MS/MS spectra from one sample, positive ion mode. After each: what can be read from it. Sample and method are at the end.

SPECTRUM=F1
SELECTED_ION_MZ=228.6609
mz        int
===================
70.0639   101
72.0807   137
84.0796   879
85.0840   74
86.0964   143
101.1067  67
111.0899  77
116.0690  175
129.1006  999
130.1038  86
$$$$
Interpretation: Not annotated. Observed at 64 s.

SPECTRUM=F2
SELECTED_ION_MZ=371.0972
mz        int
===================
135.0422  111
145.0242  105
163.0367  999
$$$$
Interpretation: Likely formula C16H18O10 ([M+H]+, ion C16H19O10+). (p = 0.70). Observed at 89 s.
Peaks: 163.0367: C9H7O3+ | 135.0422: C8H7O2+
Structure candidates for C16H18O10 [M+H]+, most likely first: O=C(C=Cc1ccc(O)c(O)c1)OC1CC(O)(C(=O)O)C(O)C(O)C1O (0.12) | O=C(C=Cc1ccc(O)c(O)c1)OC1C(O)C(O)CC(O)(C(=O)O)C1O (in silico) (0.07) | O=C(C=Cc1ccc(O)c(O)c1)OC1(O)CC(O)(C(=O)O)CC(O)C1O (0.03) | O=C(C=Cc1ccc(O)c(O)c1)OC1C(C(=O)O)OC(CO)C(O)C1O (0.03) | not listed (0.75)

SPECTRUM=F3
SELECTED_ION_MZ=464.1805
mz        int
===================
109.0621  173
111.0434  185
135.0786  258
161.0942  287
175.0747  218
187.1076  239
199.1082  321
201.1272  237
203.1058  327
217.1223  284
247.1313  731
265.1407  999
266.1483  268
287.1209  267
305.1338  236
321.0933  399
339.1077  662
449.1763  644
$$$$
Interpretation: Ranked ion formulas (unconfirmed): C25H26N3O6+ 0.17. Observed at 111 s.

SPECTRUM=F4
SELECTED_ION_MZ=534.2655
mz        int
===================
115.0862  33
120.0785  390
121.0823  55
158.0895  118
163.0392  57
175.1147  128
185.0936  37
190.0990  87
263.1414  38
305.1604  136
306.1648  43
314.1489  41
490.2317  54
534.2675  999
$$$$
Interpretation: Best ion formula, uncertain: C26H41NNaO9+. Another ion of the same compound would help confirm this. (p = 0.73). Observed at 133 s.
Peaks: 490.2317: C24H37NNaO8+ (loss of C2H4O) | 263.1414: C19H19O+

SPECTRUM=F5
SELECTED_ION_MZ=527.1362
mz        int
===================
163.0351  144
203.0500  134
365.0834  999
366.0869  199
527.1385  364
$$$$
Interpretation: Tentatively 6-Caffeoylsucrose, O=C(C=Cc1ccc(O)c(O)c1)OCC1OC(OC2(CO)OC(CO)C(O)C2O)C(O)C(O)C1O or a related isomer (C21H28O14, [M+Na]+). (p = 0.52). Observed at 137 s.
Peaks: 203.0500: C6H12NaO6+ | 163.0351: C7H8NaO3+
Structure candidates for C21H28O14 [M+Na]+, most likely first: 6-Caffeoylsucrose, O=C(C=Cc1ccc(O)c(O)c1)OCC1OC(OC2(CO)OC(CO)C(O)C2O)C(O)C(O)C1O (0.18) | O=C(C=Cc1ccc(O)c(O)c1)OC1C(CO)OC(OC2(CO)OC(CO)C(O)C2O)C(O)C1O (0.11) | not listed (0.71)

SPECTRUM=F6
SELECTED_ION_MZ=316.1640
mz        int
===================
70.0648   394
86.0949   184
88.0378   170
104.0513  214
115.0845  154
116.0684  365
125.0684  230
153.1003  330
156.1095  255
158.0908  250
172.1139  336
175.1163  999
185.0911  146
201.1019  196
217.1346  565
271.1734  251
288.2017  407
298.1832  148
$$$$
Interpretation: Small ions: 116.0684 C5H10NO2+, 115.0845 C5H11N2O+, 88.0378 C3H6NO2+, 86.0949 C5H12N+, 70.0648 C4H8N+. Often a marker: 86.0949 (leucine or isoleucine immonium), 70.0648 (proline immonium); isomers are possible. Observed at 138 s.

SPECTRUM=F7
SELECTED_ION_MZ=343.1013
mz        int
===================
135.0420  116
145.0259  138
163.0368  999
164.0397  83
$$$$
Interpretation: Tentatively Caffeic acid hexoside, O=C(C=Cc1ccc(O)c(O)c1)OC1OC(CO)C(O)C(O)C1O or a related isomer (C15H18O9, [M+H]+). (p = 0.60). Observed at 138 s.
Peaks: 163.0368: C9H7O3+ (loss of C6H12O6) | 145.0259: C9H5O2+ (loss of C6H14O7) | 135.0420: C8H7O2+
Structure candidates for C15H18O9 [M+H]+, most likely first: Caffeic acid hexoside, O=C(C=Cc1ccc(O)c(O)c1)OC1OC(CO)C(O)C(O)C1O (0.60) | Caffeic acid 3-glucoside, O=C(O)C=Cc1ccc(O)c(OC2OC(CO)C(O)C(O)C2O)c1 (0.04) | not listed (0.36)

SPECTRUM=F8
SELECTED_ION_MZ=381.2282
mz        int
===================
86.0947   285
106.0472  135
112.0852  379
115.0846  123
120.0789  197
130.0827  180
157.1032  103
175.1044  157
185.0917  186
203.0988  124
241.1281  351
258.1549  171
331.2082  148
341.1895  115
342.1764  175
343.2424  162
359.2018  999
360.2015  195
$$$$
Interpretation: Small ions: 115.0846 C5H11N2O+, 106.0472 C3H8NO3+, 86.0947 C5H12N+. Often a marker: 86.0947 (leucine or isoleucine immonium); isomers are possible. Observed at 195 s.

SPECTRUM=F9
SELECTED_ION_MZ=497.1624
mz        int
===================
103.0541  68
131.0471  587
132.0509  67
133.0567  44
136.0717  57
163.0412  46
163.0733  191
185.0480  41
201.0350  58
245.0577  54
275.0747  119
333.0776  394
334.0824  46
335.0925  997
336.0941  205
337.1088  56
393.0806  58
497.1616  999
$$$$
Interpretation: Likely formula C21H30O12 ([M+Na]+, ion C21H30NaO12+). (p = 0.96). Observed at 195 s.
Peaks: 497.1616: precursor | 275.0747: C11H15O8+ | 163.0733: C10H11O2+ | 131.0471: C9H7O+ | 103.0541: C8H7+
Structure candidates for C21H30O12 [M+Na]+, most likely first: COc1cc(C=CCOC2OC(COC3OCC(O)(CO)C3O)C(O)C(O)C2O)ccc1O (0.14) | not listed (0.86)

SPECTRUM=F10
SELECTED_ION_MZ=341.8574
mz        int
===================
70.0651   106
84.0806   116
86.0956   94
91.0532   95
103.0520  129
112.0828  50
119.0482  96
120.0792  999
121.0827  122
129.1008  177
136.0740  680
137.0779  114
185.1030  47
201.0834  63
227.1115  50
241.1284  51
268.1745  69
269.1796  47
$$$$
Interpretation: Small ions: 86.0956 C5H12N+, 84.0806 C5H10N+, 70.0651 C4H8N+. Observed at 198 s.

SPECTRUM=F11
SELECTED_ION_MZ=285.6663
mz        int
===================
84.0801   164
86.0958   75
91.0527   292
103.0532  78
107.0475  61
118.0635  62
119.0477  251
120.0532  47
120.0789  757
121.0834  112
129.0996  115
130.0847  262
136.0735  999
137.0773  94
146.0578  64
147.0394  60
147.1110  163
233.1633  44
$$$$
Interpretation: Small ions: 84.0801 C5H10N+. Often a marker: 84.0801 (lysine or pipecolate immonium); isomers are possible. Observed at 201 s.

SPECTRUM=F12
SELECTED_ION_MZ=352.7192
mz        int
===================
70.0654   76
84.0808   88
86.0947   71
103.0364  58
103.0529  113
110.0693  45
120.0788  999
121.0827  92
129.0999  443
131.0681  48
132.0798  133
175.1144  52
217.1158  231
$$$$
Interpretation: Small ions: 132.0798 C9H10N+, 103.0364 C4H7O3+, 86.0947 C5H12N+, 84.0808 C5H10N+, 70.0654 C4H8N+. Observed at 206 s.

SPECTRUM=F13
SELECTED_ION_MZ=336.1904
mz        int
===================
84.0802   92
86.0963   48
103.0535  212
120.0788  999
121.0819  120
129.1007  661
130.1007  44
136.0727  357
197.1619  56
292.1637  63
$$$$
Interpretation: Tentatively Phe-Ile-Gly, CCC(C)C(NC(=O)C(N)Cc1ccccc1)C(=O)NCC(=O)O or a related isomer (C17H25N3O4, [M+H]+). (p = 0.52). Observed at 208 s.
Peaks: 292.1637: C15H22N3O3+ (loss of C2H4O) | 197.1619: C11H21N2O+ (loss of C6H5NO3) | 136.0727: C8H10NO+ | 129.1007: C6H13N2O+ | 120.0788: C8H10N+ | 103.0535: C8H7+ | 86.0963: C5H12N+ | 84.0802: C5H10N+
Structure candidates for C17H25N3O4 [M+H]+, most likely first: Phe-Leu-Gly, CC(C)CC(NC(=O)C(N)Cc1ccccc1)C(=O)NCC(=O)O (0.11) | Phe-Ile-Gly, CCC(C)C(NC(=O)C(N)Cc1ccccc1)C(=O)NCC(=O)O (0.10) | not listed (0.79)

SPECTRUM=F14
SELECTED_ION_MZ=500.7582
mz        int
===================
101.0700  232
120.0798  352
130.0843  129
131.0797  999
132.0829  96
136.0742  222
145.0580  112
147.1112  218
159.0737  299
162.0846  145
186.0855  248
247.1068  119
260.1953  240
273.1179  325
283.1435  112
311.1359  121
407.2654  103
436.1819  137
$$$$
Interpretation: Small ions: 120.0798 C8H10N+, 101.0700 C4H9N2O+. Often a marker: 120.0798 (phenylalanine immonium); isomers are possible. Observed at 211 s.

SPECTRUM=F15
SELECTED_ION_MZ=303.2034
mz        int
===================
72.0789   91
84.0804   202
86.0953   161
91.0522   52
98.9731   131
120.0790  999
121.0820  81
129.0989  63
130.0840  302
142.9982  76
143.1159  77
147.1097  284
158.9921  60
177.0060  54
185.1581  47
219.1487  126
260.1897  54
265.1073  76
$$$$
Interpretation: Ranked ion formulas (unconfirmed): C18H27N2O2+ 0.30. Small ions: 147.1097 C6H15N2O2+, 86.0953 C5H12N+, 84.0804 C5H10N+, 72.0789 C4H10N+. Often a marker: 86.0953 (leucine or isoleucine immonium), 84.0804 (lysine or pipecolate immonium); isomers are possible. Observed at 213 s.

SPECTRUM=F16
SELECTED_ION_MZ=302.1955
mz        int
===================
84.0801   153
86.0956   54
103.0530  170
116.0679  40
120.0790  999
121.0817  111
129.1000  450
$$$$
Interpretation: Likely formula C15H27NO5 ([M+H]+, ion C15H28NO5+). A better scan would help confirm this. (p = 0.85). Observed at 216 s.
Peaks: 120.0790: C8H10N+ (loss of C7H18O5) | 116.0679: C5H10NO2+ (loss of C10H18O3) | 103.0530: C8H7+ (loss of C7H21NO5) | 86.0956: C5H12N+ | 84.0801: C5H10N+

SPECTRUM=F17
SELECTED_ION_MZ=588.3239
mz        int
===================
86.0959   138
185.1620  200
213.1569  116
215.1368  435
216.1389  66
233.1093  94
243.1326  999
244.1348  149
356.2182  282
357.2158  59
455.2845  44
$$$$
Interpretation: Tentatively CCC(C)C(NC(=O)C(N)CCC(=O)O)C(=O)NC(CC(C)C)C(=O)NC(CC(=O)O)C(=O)NC(C(=O)O)C(C)C or a related isomer (C26H45N5O10, [M+H]+). (p = 0.51). Observed at 220 s.
Peaks: 357.2158: C14H33N2O8+ | 233.1093: C9H17N2O5+ | 215.1368: C10H19N2O3+ | 213.1569: C11H21N2O2+ | 185.1620: C10H21N2O+ | 86.0959: C5H12N+

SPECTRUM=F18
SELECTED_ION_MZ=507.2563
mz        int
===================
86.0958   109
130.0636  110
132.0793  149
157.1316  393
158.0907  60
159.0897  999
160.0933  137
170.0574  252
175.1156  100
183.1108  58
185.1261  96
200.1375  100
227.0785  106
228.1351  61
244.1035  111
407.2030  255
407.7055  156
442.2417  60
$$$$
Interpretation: Likely formula C23H34N6O7 ([M+H]+, ion C23H35N6O7+). Likely class: Polypeptides. A better scan would help confirm this. (p = 0.89). Observed at 223 s.
Peaks: 228.1351: C15H18NO+ | 227.0785: C13H11N2O2+ | 200.1375: C9H18N3O2+ | 185.1261: C9H17N2O2+ | 183.1108: C9H15N2O2+ | 175.1156: C6H15N4O2+ | 170.0574: C11H8NO+ | 159.0897: C10H11N2+ | 158.0907: C6H12N3O2+ | 157.1316: C8H17N2O+ | 132.0793: C9H10N+ | 130.0636: C9H8N+ | 86.0958: C5H12N+

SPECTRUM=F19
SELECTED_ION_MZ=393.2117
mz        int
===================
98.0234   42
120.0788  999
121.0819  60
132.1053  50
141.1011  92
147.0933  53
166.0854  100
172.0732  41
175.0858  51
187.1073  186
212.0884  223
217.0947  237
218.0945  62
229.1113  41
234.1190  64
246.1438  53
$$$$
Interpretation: Likely formula C19H28N4O5 ([M+H]+, ion C19H29N4O5+). (p = 0.96). Observed at 226 s.
Peaks: 234.1190: C12H16N3O2+ (loss of C7H13NO3) | 218.0945: C16H12N+ (loss of C3H17N3O5) | 217.0947: C12H13N2O2+ (loss of C7H16N2O3) | 212.0884: C10H14NO4+ (loss of C9H15N3O) | 187.1073: C8H15N2O3+ | 175.0858: C10H11N2O+ | 172.0732: C11H10NO+ | 166.0854: C9H12NO2+ | 141.1011: C7H13N2O+ | 120.0788: C8H10N+ | 98.0234: C4H4NO2+
Structure candidates for C19H28N4O5 [M+H]+, most likely first: Phe-Asn-Ile, CCC(C)C(NC(=O)C(CC(N)=O)NC(=O)C(N)Cc1ccccc1)C(=O)O (0.12) | Phe-Asn-Leu, CC(C)CC(NC(=O)C(CC(N)=O)NC(=O)C(N)Cc1ccccc1)C(=O)O (0.04) | not listed (0.84)

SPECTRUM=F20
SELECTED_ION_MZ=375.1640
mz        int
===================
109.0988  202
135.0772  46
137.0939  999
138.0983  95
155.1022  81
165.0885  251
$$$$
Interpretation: Best ion formula, uncertain: C17H27O9+. (p = 0.57). Observed at 233 s.
Peaks: 165.0885: C10H13O2+ | 137.0939: C9H13O+ | 135.0772: C9H11O+ | 109.0988: C8H13+

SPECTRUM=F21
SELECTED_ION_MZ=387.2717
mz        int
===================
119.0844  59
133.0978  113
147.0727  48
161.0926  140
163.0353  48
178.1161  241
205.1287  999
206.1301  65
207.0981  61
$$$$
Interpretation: Best ion formula, uncertain: C20H36N4NaO2+. (p = 0.78). Observed at 247 s.
Peaks: 119.0844: C9H11+

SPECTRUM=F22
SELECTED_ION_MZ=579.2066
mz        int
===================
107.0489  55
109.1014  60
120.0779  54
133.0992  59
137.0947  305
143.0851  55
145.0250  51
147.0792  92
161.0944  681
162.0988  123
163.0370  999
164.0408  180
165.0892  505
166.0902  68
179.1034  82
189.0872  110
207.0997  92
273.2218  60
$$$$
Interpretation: Best ion formula, uncertain: C28H35O13+. (p = 0.66). Observed at 267 s.
Peaks: 207.0997: C12H15O3+ | 189.0872: C12H13O2+ | 179.1034: C11H15O2+ | 165.0892: C10H13O2+ | 163.0370: C9H7O3+ | 161.0944: C11H13O+ | 147.0792: C10H11O+ | 145.0250: C9H5O2+ | 143.0851: C11H11+ | 137.0947: C9H13O+ | 133.0992: C10H13+ | 109.1014: C8H13+ | 107.0489: C7H7O+

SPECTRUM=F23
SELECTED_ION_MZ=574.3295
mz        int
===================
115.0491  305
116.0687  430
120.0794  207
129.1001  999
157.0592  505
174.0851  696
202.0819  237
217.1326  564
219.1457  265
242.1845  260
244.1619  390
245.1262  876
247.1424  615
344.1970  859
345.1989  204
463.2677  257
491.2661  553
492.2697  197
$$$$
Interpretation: Small ions: 116.0687 C5H10NO2+. Observed at 269 s.

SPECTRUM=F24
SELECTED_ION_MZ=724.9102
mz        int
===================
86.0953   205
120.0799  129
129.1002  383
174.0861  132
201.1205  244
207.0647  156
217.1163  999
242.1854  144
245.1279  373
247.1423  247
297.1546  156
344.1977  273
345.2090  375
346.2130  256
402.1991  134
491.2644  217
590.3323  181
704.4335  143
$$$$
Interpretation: Small ions: 120.0799 C8H10N+, 86.0953 C5H12N+. Often a marker: 86.0953 (leucine or isoleucine immonium); isomers are possible. Observed at 269 s.

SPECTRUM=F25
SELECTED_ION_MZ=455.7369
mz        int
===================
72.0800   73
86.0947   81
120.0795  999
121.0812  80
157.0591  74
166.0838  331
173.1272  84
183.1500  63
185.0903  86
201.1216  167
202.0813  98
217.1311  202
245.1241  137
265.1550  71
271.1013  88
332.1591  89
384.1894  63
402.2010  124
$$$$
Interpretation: Small ions: 86.0947 C5H12N+, 72.0800 C4H10N+. Observed at 271 s.

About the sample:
Source given for the study: food metagenome
Mass spectrometer: maXis
Preparation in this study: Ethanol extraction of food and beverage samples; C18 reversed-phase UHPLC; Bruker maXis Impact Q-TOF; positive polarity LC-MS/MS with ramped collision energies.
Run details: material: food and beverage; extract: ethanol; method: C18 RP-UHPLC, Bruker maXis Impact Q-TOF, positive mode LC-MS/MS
Dataset: Global Foodomics dataset 3500
Accession: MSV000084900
